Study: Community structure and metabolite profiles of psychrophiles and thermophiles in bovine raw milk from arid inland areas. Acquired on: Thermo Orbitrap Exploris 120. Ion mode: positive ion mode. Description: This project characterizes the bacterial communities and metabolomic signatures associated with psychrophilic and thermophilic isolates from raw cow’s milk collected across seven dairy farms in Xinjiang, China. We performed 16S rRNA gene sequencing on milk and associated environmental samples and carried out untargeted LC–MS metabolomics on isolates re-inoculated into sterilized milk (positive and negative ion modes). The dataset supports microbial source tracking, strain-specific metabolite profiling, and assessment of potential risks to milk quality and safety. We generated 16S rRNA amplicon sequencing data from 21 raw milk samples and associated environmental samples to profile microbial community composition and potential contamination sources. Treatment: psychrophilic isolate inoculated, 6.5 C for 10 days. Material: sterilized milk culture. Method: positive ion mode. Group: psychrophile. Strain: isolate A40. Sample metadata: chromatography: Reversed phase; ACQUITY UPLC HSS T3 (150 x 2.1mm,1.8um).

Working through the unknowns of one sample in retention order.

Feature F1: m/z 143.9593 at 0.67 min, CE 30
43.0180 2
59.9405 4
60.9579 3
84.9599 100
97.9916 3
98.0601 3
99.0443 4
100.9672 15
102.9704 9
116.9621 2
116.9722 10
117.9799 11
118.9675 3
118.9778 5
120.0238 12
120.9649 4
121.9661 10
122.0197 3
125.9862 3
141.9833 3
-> Likely inorganic or metal-containing ion. The spectrum may be mixed.

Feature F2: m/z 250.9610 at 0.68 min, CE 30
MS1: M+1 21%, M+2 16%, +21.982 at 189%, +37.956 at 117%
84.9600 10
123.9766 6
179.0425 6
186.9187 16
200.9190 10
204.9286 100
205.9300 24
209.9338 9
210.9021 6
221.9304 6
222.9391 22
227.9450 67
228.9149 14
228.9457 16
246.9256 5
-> Likely inorganic or metal-containing ion.

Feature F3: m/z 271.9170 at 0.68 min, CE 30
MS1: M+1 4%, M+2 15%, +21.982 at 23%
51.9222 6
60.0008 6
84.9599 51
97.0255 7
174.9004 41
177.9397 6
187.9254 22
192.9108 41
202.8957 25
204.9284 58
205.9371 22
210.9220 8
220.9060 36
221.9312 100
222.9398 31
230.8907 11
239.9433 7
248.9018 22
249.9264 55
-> Likely inorganic or metal-containing ion.

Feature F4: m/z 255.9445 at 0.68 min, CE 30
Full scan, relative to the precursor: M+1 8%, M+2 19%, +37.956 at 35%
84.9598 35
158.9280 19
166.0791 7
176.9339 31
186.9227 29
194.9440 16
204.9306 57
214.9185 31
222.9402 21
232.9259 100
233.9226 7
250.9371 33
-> Likely inorganic or metal-containing ion.

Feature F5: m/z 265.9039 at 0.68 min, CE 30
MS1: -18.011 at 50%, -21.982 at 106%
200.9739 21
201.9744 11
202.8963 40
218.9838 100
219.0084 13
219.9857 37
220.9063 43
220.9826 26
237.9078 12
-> Likely inorganic or metal-containing ion.

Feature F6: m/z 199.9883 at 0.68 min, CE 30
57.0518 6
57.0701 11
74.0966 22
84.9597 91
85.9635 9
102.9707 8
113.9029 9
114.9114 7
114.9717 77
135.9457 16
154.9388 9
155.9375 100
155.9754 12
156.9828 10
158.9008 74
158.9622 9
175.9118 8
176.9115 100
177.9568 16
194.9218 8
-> Likely inorganic or metal-containing ion. The spectrum may be mixed.

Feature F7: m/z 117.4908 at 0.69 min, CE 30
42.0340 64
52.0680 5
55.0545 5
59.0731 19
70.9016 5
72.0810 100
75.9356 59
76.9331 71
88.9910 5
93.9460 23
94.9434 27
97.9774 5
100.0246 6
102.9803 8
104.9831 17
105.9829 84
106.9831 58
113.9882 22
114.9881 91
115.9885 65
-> Not annotated. The spectrum may be mixed.

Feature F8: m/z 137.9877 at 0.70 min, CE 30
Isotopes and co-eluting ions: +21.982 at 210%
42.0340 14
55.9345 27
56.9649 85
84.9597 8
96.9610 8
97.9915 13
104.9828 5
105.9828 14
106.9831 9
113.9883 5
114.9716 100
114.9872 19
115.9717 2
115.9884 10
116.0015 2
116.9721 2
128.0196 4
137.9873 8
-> Likely inorganic or metal-containing ion.

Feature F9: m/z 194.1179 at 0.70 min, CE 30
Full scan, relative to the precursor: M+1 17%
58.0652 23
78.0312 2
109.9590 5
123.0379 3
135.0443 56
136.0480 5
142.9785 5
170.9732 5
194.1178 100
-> [M]+ of C11H16NO2; best candidate, uncertain: (4-carboxyphenyl)methyl-trimethylazanium, C[N+](C)(C)Cc1ccc(C(=O)O)cc1.
Peaks: m/z 194.1178 C11H16NO2+ (precursor) | m/z 135.0443 C8H7O2+ (loss of C3H9N) | m/z 58.0652 C3H8N+
Chance of each structure for C11H16NO2 [M]+: (4-carboxyphenyl)methyl-trimethylazanium, C[N+](C)(C)Cc1ccc(C(=O)O)cc1 0.56 | (3-carboxyphenyl)methyl-trimethylazanium, C[N+](C)(C)Cc1cccc(C(=O)O)c1 0.06 | something else 0.38

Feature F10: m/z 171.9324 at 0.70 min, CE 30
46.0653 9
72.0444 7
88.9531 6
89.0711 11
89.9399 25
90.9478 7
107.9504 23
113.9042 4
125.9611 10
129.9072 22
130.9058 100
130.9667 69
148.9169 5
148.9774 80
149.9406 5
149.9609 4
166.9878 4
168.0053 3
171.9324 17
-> Likely inorganic or metal-containing ion. The spectrum may be mixed.

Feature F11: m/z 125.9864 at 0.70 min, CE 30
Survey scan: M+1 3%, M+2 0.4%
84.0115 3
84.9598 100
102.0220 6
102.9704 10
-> Likely calcium adduct ion: CaC3H4NO2+.

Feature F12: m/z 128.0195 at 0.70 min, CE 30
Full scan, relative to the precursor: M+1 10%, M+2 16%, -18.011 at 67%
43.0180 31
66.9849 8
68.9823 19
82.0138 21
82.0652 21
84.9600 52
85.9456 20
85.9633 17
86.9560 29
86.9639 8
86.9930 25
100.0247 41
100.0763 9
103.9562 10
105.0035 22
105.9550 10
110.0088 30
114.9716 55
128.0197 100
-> Likely magnesium adduct ion: MgC3H6NO3+.

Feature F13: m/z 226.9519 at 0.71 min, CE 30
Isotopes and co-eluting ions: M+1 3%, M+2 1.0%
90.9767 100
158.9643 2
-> Likely salt cluster ion: C3H3O6Na4+.

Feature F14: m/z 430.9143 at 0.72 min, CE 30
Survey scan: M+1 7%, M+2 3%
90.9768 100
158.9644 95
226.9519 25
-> Likely salt cluster ion: C6H6O12Na7+.

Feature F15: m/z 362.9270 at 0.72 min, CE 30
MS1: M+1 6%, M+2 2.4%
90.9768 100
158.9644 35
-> Likely salt cluster ion: C5H5O10Na6+.

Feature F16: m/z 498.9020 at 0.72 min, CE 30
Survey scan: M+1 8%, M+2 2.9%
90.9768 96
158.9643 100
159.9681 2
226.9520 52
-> Likely salt cluster ion: C7H3O10F6Na6+.
